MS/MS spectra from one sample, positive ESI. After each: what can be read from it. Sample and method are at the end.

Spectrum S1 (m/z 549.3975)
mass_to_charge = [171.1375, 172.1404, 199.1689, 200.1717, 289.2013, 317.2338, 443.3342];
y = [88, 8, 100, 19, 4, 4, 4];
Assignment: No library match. Candidate ion formulas, none certain: C29H57O9+ (score 0.32, explains 79%). tR 447 s.

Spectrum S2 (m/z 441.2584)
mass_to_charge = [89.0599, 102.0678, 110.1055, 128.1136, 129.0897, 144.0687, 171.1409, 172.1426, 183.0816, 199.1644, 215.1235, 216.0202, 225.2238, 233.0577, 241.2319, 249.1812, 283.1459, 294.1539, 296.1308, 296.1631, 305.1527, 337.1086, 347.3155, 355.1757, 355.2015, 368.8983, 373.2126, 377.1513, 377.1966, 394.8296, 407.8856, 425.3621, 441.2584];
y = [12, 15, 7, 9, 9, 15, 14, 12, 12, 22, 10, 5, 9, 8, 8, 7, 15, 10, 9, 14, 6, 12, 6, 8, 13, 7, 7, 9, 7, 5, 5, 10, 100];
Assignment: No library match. No formula scored well. Small ions: 172.1426 C8H18N3O+, 89.0599 C4H9O2+. Often a marker: 89.0599 (polyethylene glycol unit); isomers are possible. tR 423 s.

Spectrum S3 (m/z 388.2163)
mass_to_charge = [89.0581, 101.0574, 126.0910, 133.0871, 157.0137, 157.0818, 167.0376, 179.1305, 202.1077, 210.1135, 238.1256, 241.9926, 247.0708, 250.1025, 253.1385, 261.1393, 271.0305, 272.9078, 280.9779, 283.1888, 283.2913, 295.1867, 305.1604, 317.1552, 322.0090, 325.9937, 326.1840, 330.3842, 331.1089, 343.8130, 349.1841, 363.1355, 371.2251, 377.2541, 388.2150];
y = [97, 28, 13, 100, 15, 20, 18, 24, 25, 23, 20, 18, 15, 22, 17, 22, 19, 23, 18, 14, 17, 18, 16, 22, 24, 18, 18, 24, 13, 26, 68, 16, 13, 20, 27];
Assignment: Tentative composition C22H30NO5+. This spectrum alone may not be enough to confirm it. Much of the strong signal is not assigned to this ion. tR 183 s.

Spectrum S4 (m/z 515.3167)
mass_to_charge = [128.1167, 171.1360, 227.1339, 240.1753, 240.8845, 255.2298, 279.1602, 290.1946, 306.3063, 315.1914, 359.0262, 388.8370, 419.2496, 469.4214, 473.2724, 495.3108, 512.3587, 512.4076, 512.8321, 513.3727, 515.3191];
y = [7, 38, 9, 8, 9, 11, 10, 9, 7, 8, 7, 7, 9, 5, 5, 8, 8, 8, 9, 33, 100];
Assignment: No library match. No formula scored well. Mass differences fit HF to 495.3108, C3H6 to 473.2724. Small ions: 128.1167 C6H14N3+. tR 481 s.

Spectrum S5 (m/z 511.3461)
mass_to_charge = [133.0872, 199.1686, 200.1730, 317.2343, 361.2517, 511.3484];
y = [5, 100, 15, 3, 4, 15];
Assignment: Peaks explained: 199.1686 C12H23O2+, 133.0872 C6H13O3+. Tentative composition C25H51O10+. (p = 0.56). tR 314 s.
Candidates for C25H50O10 [M+H]+, with the chance of each: CCCCCCCCCC(=O)OCCOCCOCC(O)COCCOCCOCCOCCO (in silico) 11% | not listed 89%

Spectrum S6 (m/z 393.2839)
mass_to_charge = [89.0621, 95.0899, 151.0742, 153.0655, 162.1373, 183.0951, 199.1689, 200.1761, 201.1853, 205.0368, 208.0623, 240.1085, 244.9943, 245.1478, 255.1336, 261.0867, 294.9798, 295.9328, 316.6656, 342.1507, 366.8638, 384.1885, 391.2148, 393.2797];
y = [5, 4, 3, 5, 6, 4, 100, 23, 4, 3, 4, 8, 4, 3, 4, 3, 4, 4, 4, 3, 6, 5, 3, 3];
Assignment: Tentative composition C20H41O7+. Another ion of the same compound would help confirm this. (p = 0.82). tR 338 s.

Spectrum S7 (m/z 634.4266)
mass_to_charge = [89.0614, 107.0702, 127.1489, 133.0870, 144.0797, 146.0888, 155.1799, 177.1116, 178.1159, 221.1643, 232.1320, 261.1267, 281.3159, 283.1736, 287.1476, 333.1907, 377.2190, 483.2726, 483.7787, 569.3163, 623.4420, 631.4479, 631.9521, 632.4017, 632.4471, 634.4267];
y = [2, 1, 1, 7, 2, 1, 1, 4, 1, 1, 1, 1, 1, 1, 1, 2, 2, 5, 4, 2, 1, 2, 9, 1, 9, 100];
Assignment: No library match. No formula scored well. Small ions: 155.1799 C11H23+, 127.1489 C9H19+, 107.0702 C4H11O3+, 89.0614 C4H9O2+. Often a marker: 89.0614 (polyethylene glycol unit); isomers are possible. tR 522 s.

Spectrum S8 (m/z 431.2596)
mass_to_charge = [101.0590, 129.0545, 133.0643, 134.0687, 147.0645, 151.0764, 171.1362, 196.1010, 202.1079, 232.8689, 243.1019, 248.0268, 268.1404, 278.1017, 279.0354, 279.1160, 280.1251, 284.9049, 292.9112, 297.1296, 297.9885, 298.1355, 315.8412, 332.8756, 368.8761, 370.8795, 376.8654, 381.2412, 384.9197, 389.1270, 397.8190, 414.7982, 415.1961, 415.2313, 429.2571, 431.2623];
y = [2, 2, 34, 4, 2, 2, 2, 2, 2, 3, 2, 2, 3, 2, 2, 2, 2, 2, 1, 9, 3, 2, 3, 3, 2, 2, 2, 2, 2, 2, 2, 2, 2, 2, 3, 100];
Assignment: C20H40NaO8+; most likely C20H40O8 as [M+Na]+. No structure assigned. Another ion of the same compound would help confirm this. (p = 0.78). tR 297 s.

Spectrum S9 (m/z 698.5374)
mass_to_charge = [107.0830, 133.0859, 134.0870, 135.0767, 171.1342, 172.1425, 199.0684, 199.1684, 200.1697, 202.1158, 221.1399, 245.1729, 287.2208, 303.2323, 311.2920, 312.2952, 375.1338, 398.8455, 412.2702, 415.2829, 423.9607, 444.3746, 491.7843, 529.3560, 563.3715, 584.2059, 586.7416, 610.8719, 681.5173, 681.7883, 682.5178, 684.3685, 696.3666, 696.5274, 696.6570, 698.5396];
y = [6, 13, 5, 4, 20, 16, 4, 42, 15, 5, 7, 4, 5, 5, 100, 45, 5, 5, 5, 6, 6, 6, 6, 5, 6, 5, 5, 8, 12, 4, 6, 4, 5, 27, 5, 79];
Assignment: Main product ions: 681.5173 C36H73O11+, 311.2920 C20H39O2+, 199.1684 C12H23O2+, 133.0859 C6H13O3+. C36H76NO11+; most likely C36H72O11 as [M+NH4]+. No structure assigned. (p = 0.74). tR 486 s.
Candidates for C36H72O11 [M+NH4]+, with the chance of each: CCCCCCCCCCCCCCCCCC(=O)OCCOCCOCCOCCOCCOCCOCCOCCOCCO 38% | CCCCCCCCCC(=O)OCCOCCOCCOCCOCCOCCOCCOCCOCCOCCCCCCCC 3% | not listed 59%

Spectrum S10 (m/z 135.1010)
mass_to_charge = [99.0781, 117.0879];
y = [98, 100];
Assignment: Composition C6H15O3+; not identified further. This scan alone may not settle the call. tR 111 s.

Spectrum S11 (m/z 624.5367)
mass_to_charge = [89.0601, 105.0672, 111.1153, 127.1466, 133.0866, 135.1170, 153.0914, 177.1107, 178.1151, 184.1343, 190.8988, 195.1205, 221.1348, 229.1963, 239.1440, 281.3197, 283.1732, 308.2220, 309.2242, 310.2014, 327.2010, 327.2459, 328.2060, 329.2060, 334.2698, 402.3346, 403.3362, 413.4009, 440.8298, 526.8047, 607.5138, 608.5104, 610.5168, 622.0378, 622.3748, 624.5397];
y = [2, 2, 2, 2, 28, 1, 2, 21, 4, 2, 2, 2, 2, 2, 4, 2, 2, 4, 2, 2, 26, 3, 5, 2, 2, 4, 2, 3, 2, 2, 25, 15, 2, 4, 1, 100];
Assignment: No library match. No formula scored well. Mass differences fit NH3 to 607.5138. Small ions: 127.1466 C9H19+, 111.1153 C8H15+, 89.0601 C4H9O2+. tR 537 s.

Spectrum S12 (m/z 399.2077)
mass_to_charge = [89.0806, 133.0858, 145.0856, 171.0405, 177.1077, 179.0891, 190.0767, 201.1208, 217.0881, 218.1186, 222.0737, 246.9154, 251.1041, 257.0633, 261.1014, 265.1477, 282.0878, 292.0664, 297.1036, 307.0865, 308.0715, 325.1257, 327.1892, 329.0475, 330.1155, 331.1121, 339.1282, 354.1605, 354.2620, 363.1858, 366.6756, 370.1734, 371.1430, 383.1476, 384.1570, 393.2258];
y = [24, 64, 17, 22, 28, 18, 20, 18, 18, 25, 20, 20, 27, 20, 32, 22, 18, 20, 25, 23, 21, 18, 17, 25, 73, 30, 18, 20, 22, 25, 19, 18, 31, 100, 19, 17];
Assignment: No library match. No formula scored well. Mass differences fit 2 H2O to 363.1858. tR 184 s.

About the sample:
Organism or sample type: Homo sapiens
MS platform: maXis
Sample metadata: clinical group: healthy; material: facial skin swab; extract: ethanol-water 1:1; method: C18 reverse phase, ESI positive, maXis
Study: Shiseido skin samples
